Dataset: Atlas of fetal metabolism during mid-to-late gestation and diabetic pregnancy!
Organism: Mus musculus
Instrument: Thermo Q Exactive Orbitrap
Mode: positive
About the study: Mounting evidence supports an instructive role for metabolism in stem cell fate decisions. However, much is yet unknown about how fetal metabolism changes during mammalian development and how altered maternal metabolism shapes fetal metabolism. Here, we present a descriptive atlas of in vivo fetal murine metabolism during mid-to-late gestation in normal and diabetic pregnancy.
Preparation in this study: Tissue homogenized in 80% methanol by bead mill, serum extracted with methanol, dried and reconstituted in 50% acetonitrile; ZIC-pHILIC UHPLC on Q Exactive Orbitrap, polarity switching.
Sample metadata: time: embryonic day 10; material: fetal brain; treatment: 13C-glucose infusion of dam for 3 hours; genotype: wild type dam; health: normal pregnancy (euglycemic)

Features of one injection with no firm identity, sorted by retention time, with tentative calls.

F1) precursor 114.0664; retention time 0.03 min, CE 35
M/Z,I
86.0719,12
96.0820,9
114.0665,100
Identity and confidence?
C4H8N3O+; most likely C4H7N3O as [M+H]+. No structure assigned. The spectrum may be mixed.
Peak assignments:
  86.0719 = C3H8N3+ loss of CO
  114.0665 = precursor
Chance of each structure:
  Creatinine, CN1CC(=O)NC1=N as [M+H]+: 0.21
  Creatine, CN(CC(=O)O)C(=N)N as [M+H-H2O]+: 0.05
  something else: 0.74

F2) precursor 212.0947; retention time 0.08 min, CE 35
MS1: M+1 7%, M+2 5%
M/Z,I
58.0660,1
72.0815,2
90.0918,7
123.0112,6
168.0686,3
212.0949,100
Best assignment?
Ion formula C7H18NO4S+; adduct and structure open. Class: Organic sulfonic acids and derivatives.
Peak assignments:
  58.0660 = C3H8N+ loss of C4H10O4S
  72.0815 = C4H10N+ loss of C3H8O4S
  90.0918 = C4H12NO+ loss of C3H6O3S
  123.0112 = C3H7O3S+ loss of C4H11NO
  168.0686 = C5H14NO3S+ loss of C2H4O
  212.0949 = precursor
Chance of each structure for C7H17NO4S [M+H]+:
  C[N+](C)(CCO)CCCS(=O)(=O)[O-]: 0.30
  something else: 0.70

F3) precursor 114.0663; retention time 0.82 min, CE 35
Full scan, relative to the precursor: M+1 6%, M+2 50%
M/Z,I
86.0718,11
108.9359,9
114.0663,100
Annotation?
C4H8N3O+; most likely C4H7N3O as [M+H]+. No structure assigned. This scan alone may not settle the call.
Peak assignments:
  86.0718 = C3H8N3+ loss of CO
  114.0663 = precursor

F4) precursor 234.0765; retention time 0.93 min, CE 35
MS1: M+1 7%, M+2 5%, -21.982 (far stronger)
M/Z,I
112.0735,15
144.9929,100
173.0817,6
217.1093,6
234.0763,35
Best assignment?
[M+Na]+ of C7H17NO4S; best candidate, uncertain: C[N+](C)(CCO)CCCS(=O)(=O)[O-]. Class: Organic sulfonic acids and derivatives.
Peak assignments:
  112.0735 = C4H11NNaO+ loss of C3H6O3S
  144.9929 = C3H6NaO3S+ loss of C4H11NO
  234.0763 = precursor
Chance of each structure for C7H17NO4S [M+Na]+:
  C[N+](C)(CCO)CCCS(=O)(=O)[O-]: 0.58
  something else: 0.42

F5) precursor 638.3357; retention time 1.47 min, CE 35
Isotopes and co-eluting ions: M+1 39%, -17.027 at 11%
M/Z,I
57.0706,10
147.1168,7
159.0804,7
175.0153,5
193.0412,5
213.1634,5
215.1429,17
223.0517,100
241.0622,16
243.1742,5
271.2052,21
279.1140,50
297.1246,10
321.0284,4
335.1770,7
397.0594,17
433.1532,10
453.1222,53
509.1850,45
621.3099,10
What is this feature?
[M+NH4]+ of C33H50O7P2; best candidate, uncertain: CC(C)(C)c1ccc(OP2OCC3(CO2)COP(=O)(Oc2ccc(C(C)(C)C)cc2C(C)(C)C)OC3)c(C(C)(C)C)c1.
Peak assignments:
  57.0706 = C4H9+
  147.1168 = C11H15+
  159.0804 = C11H11O+
  175.0153 = C6H8O4P+
  213.1634 = C16H21+
  215.1429 = C15H19O+
  223.0517 = C11H12O3P+
  241.0622 = C11H14O4P+
  243.1742 = C17H23O+
  271.2052 = C19H27O+
  297.1246 = C15H22O4P+
  321.0284 = C11H15O7P2+
  397.0594 = C17H19O7P2+
  433.1532 = C19H31O7P2+
  453.1222 = C21H27O7P2+ loss of C12H27N
  509.1850 = C25H35O7P2+ loss of C8H19N
  621.3099 = C33H51O7P2+ loss of NH3
Chance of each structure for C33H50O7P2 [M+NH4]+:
  CC(C)(C)c1ccc(OP2OCC3(CO2)COP(=O)(Oc2ccc(C(C)(C)C)cc2C(C)(C)C)OC3)c(C(C)(C)C)c1: 0.53
  something else: 0.47

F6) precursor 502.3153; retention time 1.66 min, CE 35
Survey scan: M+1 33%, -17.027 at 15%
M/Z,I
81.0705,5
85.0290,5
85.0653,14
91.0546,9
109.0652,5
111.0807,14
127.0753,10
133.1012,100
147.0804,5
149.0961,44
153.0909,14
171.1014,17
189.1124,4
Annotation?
Likely CCCc1ccc(C2OC(C(O)CO)C3OC(c4ccc(CCC)cc4)OC(CCC)C3O2)cc1 (C29H40O6, [M+NH4]+). Class: Benzene and substituted derivatives.
Peak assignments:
  81.0705 = C6H9+
  85.0290 = C4H5O2+
  85.0653 = C5H9O+
  91.0546 = C7H7+ benzyl/tropylium
  109.0652 = C7H9O+
  111.0807 = C7H11O+
  127.0753 = C7H11O2+
  133.1012 = C10H13+
  147.0804 = C10H11O+
  149.0961 = C10H13O+
  153.0909 = C9H13O2+
  171.1014 = C9H15O3+
  189.1124 = C9H17O4+
Chance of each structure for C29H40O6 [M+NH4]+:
  CCCc1ccc(C2OC(C(O)CO)C3OC(c4ccc(CCC)cc4)OC(CCC)C3O2)cc1: 0.80
  something else: 0.20

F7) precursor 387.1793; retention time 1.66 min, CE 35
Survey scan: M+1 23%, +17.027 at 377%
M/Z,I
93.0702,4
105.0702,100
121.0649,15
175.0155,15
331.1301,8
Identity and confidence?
C22H27O6+; most likely C22H26O6 as [M+H]+. No structure assigned.
Peak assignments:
  93.0702 = C7H9+
  105.0702 = C8H9+
  121.0649 = C8H9O+
Chance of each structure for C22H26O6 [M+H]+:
  Cc1ccc(C2OC3COC(c4ccc(C)cc4)OC3C(C(O)CO)O2)cc1: 0.51
  Cc1ccc(C2OCC(C(O)C(O)C3COC(c4ccc(C)cc4)O3)O2)cc1: 0.05
  something else: 0.44

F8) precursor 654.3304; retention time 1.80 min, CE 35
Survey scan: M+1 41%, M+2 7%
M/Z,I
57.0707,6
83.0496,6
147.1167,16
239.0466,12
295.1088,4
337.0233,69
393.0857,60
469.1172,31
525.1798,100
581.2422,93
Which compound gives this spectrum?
Likely CC(C)(C)c1ccc(OP2(=O)OCC3(CO2)COP(=O)(Oc2ccc(C(C)(C)C)cc2C(C)(C)C)OC3)c(C(C)(C)C)c1 (C33H50O8P2, [M+NH4]+). Class: Organic phosphoric acids and derivatives.
Peak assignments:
  57.0707 = C4H9+
  83.0496 = C5H7O+
  147.1167 = C11H15+
  239.0466 = C11H12O4P+
  337.0233 = C11H15O8P2+
  393.0857 = C15H23O8P2+
  469.1172 = C21H27O8P2+ loss of C12H27N
  525.1798 = C25H35O8P2+ loss of C8H19N
  581.2422 = C29H43O8P2+ loss of C4H11N
Chance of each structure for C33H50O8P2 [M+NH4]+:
  CC(C)(C)c1ccc(OP2(=O)OCC3(CO2)COP(=O)(Oc2ccc(C(C)(C)C)cc2C(C)(C)C)OC3)c(C(C)(C)C)c1: 0.72
  something else: 0.28

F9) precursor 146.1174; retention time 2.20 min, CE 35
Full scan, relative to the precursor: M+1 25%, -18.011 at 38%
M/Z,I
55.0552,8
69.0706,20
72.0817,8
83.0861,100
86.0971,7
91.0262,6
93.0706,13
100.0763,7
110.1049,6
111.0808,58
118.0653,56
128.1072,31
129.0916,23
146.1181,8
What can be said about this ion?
Losses from the precursor: NH3 to 129.0916, H2O to 128.1072, H2O + NH3 to 111.0808. Low-mass fragments fit 129.0916 C7H13O2+, 100.0763 C5H10NO+, 86.0971 C5H12N+, 83.0861 C6H11+, 72.0817 C4H10N+, 69.0706 C5H9+, 55.0552 C4H7+. No confident formula. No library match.

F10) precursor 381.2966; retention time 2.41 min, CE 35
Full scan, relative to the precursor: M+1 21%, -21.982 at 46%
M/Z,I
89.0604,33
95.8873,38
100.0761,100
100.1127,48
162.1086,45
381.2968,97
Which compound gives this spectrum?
Ion formula C21H42NaO4+; adduct and structure open. Another ion of the same compound would help confirm this. Some main peaks are unassigned, so the spectrum may be mixed.

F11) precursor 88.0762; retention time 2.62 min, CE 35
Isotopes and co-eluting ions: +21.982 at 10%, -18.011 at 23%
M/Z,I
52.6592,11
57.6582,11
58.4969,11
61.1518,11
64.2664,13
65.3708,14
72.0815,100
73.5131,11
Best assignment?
Ion formula C4H10NO+; adduct and structure open. This scan alone may not settle the call.

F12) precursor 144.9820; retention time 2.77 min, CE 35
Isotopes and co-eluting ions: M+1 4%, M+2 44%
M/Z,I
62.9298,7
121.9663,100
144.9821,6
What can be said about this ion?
Likely inorganic or metal-containing ion.

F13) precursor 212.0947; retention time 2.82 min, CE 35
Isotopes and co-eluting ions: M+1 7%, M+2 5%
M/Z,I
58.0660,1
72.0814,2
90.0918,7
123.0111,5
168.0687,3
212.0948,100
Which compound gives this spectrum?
Ion formula C7H18NO4S+; adduct and structure open. Class: Organic sulfonic acids and derivatives.
Peak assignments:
  58.0660 = C3H8N+ loss of C4H10O4S
  72.0814 = C4H10N+ loss of C3H8O4S
  90.0918 = C4H12NO+ loss of C3H6O3S
  123.0111 = C3H7O3S+ loss of C4H11NO
  168.0687 = C5H14NO3S+ loss of C2H4O
  212.0948 = precursor
Chance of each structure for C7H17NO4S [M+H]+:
  C[N+](C)(CCO)CCCS(=O)(=O)[O-]: 0.30
  something else: 0.70

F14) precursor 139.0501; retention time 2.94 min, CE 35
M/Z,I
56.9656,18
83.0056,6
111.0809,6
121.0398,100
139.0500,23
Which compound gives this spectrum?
C6H7N2O2+; most likely C6H6N2O2 as [M+H]+. No structure assigned. The spectrum may be mixed.
Peak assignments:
  121.0398 = C6H5N2O+ loss of H2O
  139.0500 = precursor
Chance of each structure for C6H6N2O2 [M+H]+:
  Urocanic acid, O=C(O)C=Cc1cnc[nH]1: 0.32
  2-aminonicotinic acid, Nc1ncccc1C(=O)O: 0.12
  Nicoxamat, O=C(NO)c1cccnc1: 0.10
  something else: 0.46

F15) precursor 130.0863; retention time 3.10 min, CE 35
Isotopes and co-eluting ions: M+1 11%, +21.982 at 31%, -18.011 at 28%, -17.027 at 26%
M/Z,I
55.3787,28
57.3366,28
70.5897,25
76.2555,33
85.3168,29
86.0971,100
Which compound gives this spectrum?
Ion formula C6H12NO2+; adduct and structure open. This scan alone may not settle the call. Some main peaks are unassigned, so the spectrum may be mixed.
